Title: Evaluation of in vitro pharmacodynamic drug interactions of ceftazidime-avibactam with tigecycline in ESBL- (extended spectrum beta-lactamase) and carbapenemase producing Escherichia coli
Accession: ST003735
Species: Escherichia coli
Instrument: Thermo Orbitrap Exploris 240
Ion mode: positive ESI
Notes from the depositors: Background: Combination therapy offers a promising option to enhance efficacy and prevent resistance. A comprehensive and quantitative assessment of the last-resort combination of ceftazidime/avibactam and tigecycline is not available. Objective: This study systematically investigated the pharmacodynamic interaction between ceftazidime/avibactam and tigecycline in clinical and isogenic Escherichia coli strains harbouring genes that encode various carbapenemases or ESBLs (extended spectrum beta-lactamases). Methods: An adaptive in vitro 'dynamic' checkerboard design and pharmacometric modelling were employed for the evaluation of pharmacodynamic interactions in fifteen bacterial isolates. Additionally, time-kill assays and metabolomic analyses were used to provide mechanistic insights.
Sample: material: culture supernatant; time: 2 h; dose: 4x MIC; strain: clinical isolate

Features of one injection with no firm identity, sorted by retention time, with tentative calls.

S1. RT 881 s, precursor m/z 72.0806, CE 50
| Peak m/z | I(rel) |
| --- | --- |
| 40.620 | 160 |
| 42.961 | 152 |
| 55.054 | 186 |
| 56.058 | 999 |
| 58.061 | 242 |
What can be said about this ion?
Ion formula probably C4H10N+. Possibly formed in the source. Some main peaks are unassigned, so the spectrum may be mixed.

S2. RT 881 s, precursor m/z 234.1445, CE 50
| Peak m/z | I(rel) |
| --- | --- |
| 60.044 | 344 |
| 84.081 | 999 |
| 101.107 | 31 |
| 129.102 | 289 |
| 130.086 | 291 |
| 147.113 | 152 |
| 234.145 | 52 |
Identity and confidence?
Likely Seryl-lysine, NCCCCC(NC(=O)C(N)CO)C(=O)O or a close isomer (C9H19N3O4, [M+H]+). Likely class: Carboxylic acids and derivatives. Estimated probability 0.78.
Structure candidates for C9H19N3O4 [M+H]+, most likely first: Seryl-lysine, NCCCCC(NC(=O)C(N)CO)C(=O)O, p=0.78 | not listed, p=0.22
Assigned peaks: 60.044: C2H6NO+ | 84.081: C5H10N+ | 129.102: C6H13N2O+ | 130.086: C6H12NO2+ | 147.113: C6H15N2O2+ | 234.145: precursor

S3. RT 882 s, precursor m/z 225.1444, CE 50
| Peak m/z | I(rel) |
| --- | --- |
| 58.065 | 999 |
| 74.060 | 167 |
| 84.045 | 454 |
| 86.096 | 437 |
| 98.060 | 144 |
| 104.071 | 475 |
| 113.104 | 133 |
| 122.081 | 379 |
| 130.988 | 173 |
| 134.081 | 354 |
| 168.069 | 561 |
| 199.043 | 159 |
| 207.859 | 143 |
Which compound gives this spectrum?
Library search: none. Formula: undetermined. Mass differences fit C3H9NO2 to 134.081. Fragments with one fitting formula: 122.081 C4H12NO3+, 104.071 C4H10NO2+, 86.096 C5H12N+, 74.060 C3H8NO+, 58.065 C3H8N+.

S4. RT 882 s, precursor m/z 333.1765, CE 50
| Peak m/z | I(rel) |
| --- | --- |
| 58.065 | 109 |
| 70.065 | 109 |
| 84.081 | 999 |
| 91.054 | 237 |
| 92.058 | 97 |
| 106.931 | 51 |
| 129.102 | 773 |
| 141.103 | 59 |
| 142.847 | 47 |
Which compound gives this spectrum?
Likely formula C13H24N4O6 ([M+H]+, ion C13H25N4O6+). Estimated probability 0.83.
Assigned peaks: 58.065: C3H8N+ | 70.065: C4H8N+ | 84.081: C5H10N+ | 91.054: C7H7+ | 129.102: C6H13N2O+ | 141.103: C7H13N2O+

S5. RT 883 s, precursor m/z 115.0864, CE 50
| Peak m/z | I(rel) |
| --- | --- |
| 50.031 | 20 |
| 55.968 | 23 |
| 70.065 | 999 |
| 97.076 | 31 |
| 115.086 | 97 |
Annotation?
The ion is C5H11N2O+. Likely class: Carboxylic acids and derivatives. Estimated probability 1.00.
Structure candidates, most likely first: Ornithine, NCCCC(N)C(=O)O as [M+H-H2O]+, p=0.30 | prolinamide, NC(=O)C1CCCN1 as [M+H]+, p=0.08 | 3-aminopiperidin-2-one, NC1CCCNC1=O as [M+H]+, p=0.04 | not listed, p=0.58
Assigned peaks: 70.065: C4H8N+ | 115.086: precursor

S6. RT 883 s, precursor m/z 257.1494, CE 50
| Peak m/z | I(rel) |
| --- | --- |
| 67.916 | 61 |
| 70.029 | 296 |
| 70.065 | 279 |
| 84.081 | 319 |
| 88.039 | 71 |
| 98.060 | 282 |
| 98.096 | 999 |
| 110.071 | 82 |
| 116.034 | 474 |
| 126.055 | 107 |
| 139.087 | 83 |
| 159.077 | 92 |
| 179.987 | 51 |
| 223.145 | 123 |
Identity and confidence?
Ion formula probably C12H21N2O4+. Estimated probability 0.71. The spectrum may be mixed.
Assigned peaks: 70.029: C3H4NO+ | 70.065: C4H8N+ | 84.081: C5H10N+ | 88.039: C3H6NO2+ | 98.060: C5H8NO+ | 98.096: C6H12N+ | 116.034: C4H6NO3+ | 126.055: C6H8NO2+ | 139.087: C7H11N2O+ | 159.077: C6H11N2O3+

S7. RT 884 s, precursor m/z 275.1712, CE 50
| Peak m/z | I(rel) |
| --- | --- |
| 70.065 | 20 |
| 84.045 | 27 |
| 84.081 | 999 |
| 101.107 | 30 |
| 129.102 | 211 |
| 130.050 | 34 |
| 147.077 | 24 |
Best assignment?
Tentatively Lys-Gln, NCCCCC(N)C(=O)NC(CCC(N)=O)C(=O)O or a related isomer (C11H22N4O4, [M+H]+). Likely class: Carboxylic acids and derivatives. Estimated probability 0.61.
Structure candidates for C11H22N4O4 [M+H]+, most likely first: Lys-Gln, NCCCCC(N)C(=O)NC(CCC(N)=O)C(=O)O, p=0.61 | not listed, p=0.39
Assigned peaks: 84.081: C5H10N+ | 129.102: C6H13N2O+

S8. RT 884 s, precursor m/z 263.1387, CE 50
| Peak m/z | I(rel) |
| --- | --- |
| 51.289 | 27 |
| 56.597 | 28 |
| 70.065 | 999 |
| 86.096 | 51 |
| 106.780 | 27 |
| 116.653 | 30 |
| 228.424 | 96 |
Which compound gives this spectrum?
Likely formula C14H18N2O3 ([M+H]+, ion C14H19N2O3+). Estimated probability 0.90.
Structure candidates for C14H18N2O3 [M+H]+, most likely first: Prolylyphenylalanine, O=C(O)C(Cc1ccccc1)NC(=O)C1CCCN1, p=0.30 | not listed, p=0.70
Assigned peaks: 70.065: C4H8N+ | 86.096: C5H12N+

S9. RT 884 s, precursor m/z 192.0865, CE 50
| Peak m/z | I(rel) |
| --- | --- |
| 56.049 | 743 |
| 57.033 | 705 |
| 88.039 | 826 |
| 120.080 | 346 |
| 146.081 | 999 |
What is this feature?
Likely formula C7H13NO5 ([M+H]+, ion C7H14NO5+). Likely class: Carboxylic acids and derivatives. Estimated probability 0.87.
Structure candidates for C7H13NO5 [M+H]+, most likely first: CC(NC(C(=O)O)C(C)O)C(=O)O, p=0.06 | CC(CO)NC(CC(=O)O)C(=O)O, p=0.05 | not listed, p=0.89
Assigned peaks: 56.049: C3H6N+ | 57.033: C3H5O+ | 88.039: C3H6NO2+ | 146.081: C6H12NO3+

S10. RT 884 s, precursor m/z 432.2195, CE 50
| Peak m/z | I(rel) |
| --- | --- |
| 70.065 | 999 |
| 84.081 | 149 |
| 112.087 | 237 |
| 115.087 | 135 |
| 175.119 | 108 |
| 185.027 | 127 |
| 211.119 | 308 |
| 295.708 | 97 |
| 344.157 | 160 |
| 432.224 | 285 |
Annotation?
Ion formula probably C16H30N7O7+. Estimated probability 0.68.
Assigned peaks: 70.065: C4H8N+ | 84.081: C5H10N+ | 112.087: C5H10N3+ | 115.087: C5H11N2O+ | 175.119: C6H15N4O2+ | 211.119: C9H15N4O2+ | 344.157: C13H22N5O6+ | 432.224: precursor

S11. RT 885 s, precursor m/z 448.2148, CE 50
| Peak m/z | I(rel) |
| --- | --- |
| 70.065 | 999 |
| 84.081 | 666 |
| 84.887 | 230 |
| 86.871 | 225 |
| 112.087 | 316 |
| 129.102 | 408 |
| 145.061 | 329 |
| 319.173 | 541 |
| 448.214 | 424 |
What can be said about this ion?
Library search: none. Ranked ion formulas (unconfirmed): C16H30N7O8+, score 0.16. Mass differences fit C5H7NO3 to 319.173. Fragments with one fitting formula: 145.061 C5H9N2O3+, 129.102 C6H13N2O+, 112.087 C5H10N3+, 84.081 C5H10N+, 70.065 C4H8N+.

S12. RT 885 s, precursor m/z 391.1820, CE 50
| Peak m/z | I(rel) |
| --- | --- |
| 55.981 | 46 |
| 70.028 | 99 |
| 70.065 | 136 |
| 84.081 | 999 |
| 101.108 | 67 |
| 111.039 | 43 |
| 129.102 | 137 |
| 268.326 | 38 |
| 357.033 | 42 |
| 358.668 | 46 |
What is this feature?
Tentatively Lys-Glu-Asp, NCCCCC(N)C(=O)NC(CCC(=O)O)C(=O)NC(CC(=O)O)C(=O)O or a related isomer (C15H26N4O8, [M+H]+). Estimated probability 0.51.
Structure candidates for C15H26N4O8 [M+H]+, most likely first: Lys-Asp-Glu, NCCCCC(N)C(=O)NC(CC(=O)O)C(=O)NC(CCC(=O)O)C(=O)O, p=0.14 | Lys-Glu-Asp, NCCCCC(N)C(=O)NC(CCC(=O)O)C(=O)NC(CC(=O)O)C(=O)O, p=0.06 | not listed, p=0.80
Assigned peaks: 70.028: C3H4NO+ | 70.065: C4H8N+ | 84.081: C5H10N+ | 101.108: C5H13N2+ | 129.102: C6H13N2O+

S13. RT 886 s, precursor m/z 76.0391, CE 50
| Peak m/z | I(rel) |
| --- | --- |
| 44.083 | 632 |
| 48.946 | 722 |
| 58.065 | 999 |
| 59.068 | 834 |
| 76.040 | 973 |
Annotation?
Ion formula probably C2H6NO2+. Some main peaks are unassigned, so the spectrum may be mixed.

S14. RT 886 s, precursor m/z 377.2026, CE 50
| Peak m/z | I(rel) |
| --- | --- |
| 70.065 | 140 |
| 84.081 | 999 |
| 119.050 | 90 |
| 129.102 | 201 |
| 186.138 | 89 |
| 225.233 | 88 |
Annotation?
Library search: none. Ranked ion formulas (unconfirmed): C15H29N4O7+, score 0.46. Fragments with one fitting formula: 129.102 C6H13N2O+, 84.081 C5H10N+, 70.065 C4H8N+.

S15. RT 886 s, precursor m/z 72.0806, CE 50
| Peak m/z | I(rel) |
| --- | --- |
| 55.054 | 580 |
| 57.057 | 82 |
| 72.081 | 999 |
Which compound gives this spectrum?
The ion is C4H10N+. Possibly formed in the source. Estimated probability 1.00.
Assigned peaks: 55.054: C4H7+ | 72.081: precursor

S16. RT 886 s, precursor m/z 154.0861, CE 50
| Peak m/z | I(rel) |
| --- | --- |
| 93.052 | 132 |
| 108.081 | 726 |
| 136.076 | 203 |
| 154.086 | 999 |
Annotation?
Likely formula C8H11NO2 ([M+H]+, ion C8H12NO2+). Estimated probability 0.86.
Assigned peaks: 108.081: C7H10N+ | 136.076: C8H10NO+ | 154.086: precursor

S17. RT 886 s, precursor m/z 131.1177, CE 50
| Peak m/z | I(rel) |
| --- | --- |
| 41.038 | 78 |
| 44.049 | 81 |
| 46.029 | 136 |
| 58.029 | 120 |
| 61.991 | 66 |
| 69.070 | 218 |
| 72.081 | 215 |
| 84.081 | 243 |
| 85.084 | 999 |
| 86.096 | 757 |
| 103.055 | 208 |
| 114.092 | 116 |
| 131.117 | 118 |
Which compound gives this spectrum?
The ion is C6H15N2O+. Likely class: Carboxylic acids and derivatives. Estimated probability 1.00.
Assigned peaks: 41.038: C3H5+ | 44.049: C2H6N+ | 46.029: CH4NO+ | 58.029: C2H4NO+ | 69.070: C5H9+ | 72.081: C4H10N+ | 84.081: C5H10N+ | 86.096: C5H12N+ | 114.092: C6H12NO+ | 131.117: precursor

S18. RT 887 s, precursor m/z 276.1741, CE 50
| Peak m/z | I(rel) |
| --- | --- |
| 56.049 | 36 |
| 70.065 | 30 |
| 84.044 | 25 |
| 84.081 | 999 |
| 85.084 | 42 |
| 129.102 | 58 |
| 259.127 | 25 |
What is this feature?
Tentatively Lys-Gln, NCCCCC(N)C(=O)NC(CCC(N)=O)C(=O)O or a related isomer (C11H22N4O4, [M+H]+). Likely class: Carboxylic acids and derivatives. The selected precursor is its M+1 isotope peak. Estimated probability 0.52. The spectrum may be mixed.

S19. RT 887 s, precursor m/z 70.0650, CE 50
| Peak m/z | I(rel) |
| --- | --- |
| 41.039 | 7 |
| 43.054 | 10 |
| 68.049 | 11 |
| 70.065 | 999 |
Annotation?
The ion is C4H8N+. Estimated probability 0.99.
Assigned peaks: 41.039: C3H5+ | 43.054: C3H7+ | 70.065: precursor

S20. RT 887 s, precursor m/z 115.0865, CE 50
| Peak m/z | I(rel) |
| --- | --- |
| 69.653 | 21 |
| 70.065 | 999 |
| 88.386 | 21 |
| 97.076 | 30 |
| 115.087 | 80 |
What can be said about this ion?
The ion is C5H11N2O+. Likely class: Carboxylic acids and derivatives. Estimated probability 1.00.
Structure candidates, most likely first: 3-aminopiperidin-2-one, NC1CCCNC1=O as [M+H]+, p=0.27 | Ornithine, NCCCC(N)C(=O)O as [M+H-H2O]+, p=0.27 | prolinamide, NC(=O)C1CCCN1 as [M+H]+, p=0.07 | not listed, p=0.39
Assigned peaks: 70.065: C4H8N+ | 115.087: precursor

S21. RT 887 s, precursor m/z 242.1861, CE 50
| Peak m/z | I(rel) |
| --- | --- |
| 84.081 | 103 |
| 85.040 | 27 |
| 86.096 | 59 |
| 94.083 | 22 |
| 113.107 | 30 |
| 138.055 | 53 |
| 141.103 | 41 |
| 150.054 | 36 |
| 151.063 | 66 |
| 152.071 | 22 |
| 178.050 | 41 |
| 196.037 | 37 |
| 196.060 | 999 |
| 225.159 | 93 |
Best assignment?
The ion is C12H24N3O2+. A better scan would help confirm this. Some main peaks are unassigned, so the spectrum may be mixed. The spectrum may be mixed.

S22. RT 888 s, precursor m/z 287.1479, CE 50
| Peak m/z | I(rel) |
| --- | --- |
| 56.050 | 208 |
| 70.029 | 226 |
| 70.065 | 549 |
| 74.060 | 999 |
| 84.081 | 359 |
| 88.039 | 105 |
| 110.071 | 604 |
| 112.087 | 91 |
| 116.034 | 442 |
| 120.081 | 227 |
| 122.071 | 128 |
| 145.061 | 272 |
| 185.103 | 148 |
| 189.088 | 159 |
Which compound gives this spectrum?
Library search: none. Formula: undetermined. Fragments with one fitting formula: 122.071 C6H8N3+, 112.087 C5H10N3+, 110.071 C5H8N3+, 88.039 C3H6NO2+, 84.081 C5H10N+, 74.060 C3H8NO+, 70.065 C4H8N+, 70.029 C3H4NO+, 56.050 C3H6N+. The spectrum may be mixed.

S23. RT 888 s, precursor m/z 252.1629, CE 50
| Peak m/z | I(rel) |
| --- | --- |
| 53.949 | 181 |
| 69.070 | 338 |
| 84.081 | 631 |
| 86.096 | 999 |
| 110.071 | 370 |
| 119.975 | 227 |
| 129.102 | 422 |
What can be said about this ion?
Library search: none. Formula: undetermined. Fragments with one fitting formula: 86.096 C5H12N+.

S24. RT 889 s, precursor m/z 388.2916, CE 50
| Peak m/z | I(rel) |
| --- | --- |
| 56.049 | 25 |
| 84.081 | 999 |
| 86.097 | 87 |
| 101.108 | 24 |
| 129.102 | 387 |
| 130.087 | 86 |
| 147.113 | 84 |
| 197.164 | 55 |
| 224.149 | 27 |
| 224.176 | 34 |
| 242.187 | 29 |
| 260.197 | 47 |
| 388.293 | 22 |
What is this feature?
Likely formula C18H37N5O4 ([M+H]+, ion C18H38N5O4+). Estimated probability 0.99.
Structure candidates for C18H37N5O4 [M+H]+, most likely first: lysylleucyllysine, CC(C)CC(NC(=O)C(N)CCCCN)C(=O)NC(CCCCN)C(=O)O, p=0.13 | leucyllysyllysine, CC(C)CC(N)C(=O)NC(CCCCN)C(=O)NC(CCCCN)C(=O)O, p=0.04 | lysylisoleucyllysine, CCC(C)C(NC(=O)C(N)CCCCN)C(=O)NC(CCCCN)C(=O)O, p=0.04 | not listed, p=0.79
Assigned peaks: 84.081: C5H10N+ | 86.097: C5H12N+ | 129.102: C6H13N2O+ | 130.087: C6H12NO2+ | 147.113: C6H15N2O2+ | 197.164: C11H21N2O+ | 260.197: C12H26N3O3+ | 388.293: precursor

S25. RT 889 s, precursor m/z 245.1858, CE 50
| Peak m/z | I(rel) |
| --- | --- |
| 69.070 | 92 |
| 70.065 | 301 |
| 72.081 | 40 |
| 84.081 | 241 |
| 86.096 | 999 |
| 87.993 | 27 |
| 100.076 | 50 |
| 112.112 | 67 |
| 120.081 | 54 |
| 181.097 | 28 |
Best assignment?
Tentatively H-Leu-Ile-OH, CCC(C)C(NC(=O)C(N)CC(C)C)C(=O)O or a related isomer (C12H24N2O3, [M+H]+). Likely class: Carboxylic acids and derivatives. Estimated probability 0.56.
Assigned peaks: 69.070: C5H9+ | 70.065: C4H8N+ | 72.081: C4H10N+ | 84.081: C5H10N+ | 86.096: C5H12N+ | 100.076: C5H10NO+ | 112.112: C7H14N+ | 120.081: C8H10N+

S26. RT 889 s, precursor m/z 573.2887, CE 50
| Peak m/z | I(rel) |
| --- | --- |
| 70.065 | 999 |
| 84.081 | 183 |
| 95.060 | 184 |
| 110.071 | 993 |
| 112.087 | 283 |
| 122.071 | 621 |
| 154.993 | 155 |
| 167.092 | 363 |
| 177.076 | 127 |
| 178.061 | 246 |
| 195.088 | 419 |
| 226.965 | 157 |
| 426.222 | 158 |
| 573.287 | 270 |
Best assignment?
Likely formula C25H36N10O6 ([M+H]+, ion C25H37N10O6+). Likely class: Polypeptides. Estimated probability 0.89.
Structure candidates for C25H36N10O6 [M+H]+, most likely first: NCC(=O)NC(Cc1cnc[nH]1)C(=O)NC(CCCN=C(N)N)C(=O)NCC(=O)NC(Cc1ccccc1)C(=O)O, p=0.15 | N=C(N)NCCCC(NC(=O)CNC(=O)C(Cc1cnc[nH]1)NC(=O)CN)C(=O)NC(Cc1ccccc1)C(=O)O (in silico), p=0.04 | not listed, p=0.81
Assigned peaks: 70.065: C4H8N+ | 84.081: C5H10N+ | 95.060: C5H7N2+ | 110.071: C5H8N3+ | 112.087: C5H10N3+ | 122.071: C6H8N3+ | 178.061: C8H8N3O2+ | 195.088: C8H11N4O2+ | 573.287: precursor

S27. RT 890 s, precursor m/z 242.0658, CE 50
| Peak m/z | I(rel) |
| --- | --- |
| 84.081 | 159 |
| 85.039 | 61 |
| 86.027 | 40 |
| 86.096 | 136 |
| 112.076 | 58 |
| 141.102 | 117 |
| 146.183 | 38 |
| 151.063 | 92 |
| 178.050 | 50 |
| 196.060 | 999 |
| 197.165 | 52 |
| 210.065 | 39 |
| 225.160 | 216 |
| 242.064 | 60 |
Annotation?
Likely formula C10H11NO6 ([M+H]+, ion C10H12NO6+). Likely class: Carboxylic acids and derivatives. Estimated probability 0.87.
Structure candidates for C10H11NO6 [M+H]+, most likely first: O=C(O)CN(CC(=O)O)c1ccc(O)c(O)c1 (in silico), p=0.09 | O=C(O)CN(CC(=O)O)c1cc(O)cc(O)c1 (in silico), p=0.03 | not listed, p=0.88
Assigned peaks: 112.076: C6H10NO+ | 178.050: C9H8NO3+ | 196.060: C9H10NO4+ | 242.064: precursor

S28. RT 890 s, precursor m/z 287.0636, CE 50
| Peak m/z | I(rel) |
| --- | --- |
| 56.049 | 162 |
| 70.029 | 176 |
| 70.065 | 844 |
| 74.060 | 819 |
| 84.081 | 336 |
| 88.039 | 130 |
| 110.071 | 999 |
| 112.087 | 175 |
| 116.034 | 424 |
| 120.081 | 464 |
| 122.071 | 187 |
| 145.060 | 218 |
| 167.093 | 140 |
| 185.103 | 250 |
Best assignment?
Likely formula C7H15N2O8P ([M+H]+, ion C7H16N2O8P+). Likely class: Carboxylic acids and derivatives. A better scan would help confirm this. Estimated probability 0.79. The spectrum may be mixed.
Structure candidates for C7H15N2O8P [M+H]+, most likely first: CC(O)C(N)C(=O)NC(COP(=O)(O)O)C(=O)O (in silico), p=0.12 | not listed, p=0.88
Assigned peaks: 56.049: C3H6N+ | 70.029: C3H4NO+ | 70.065: C4H8N+ | 74.060: C3H8NO+ | 84.081: C5H10N+ | 88.039: C3H6NO2+ | 116.034: C4H6NO3+ | 145.060: C5H9N2O3+

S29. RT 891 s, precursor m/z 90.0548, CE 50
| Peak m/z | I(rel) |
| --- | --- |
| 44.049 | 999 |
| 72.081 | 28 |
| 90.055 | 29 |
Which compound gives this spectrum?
Tentatively Alanine, CC(N)C(=O)O (C3H7NO2, [M+H]+). Likely class: Carboxylic acids and derivatives. Estimated probability 0.51.
Structure candidates for C3H7NO2 [M+H]+, most likely first: Alanine, CC(N)C(=O)O, p=0.51 | Sarcosine, CNCC(=O)O, p=0.13 | not listed, p=0.36
Assigned peaks: 44.049: C2H6N+ | 90.055: precursor
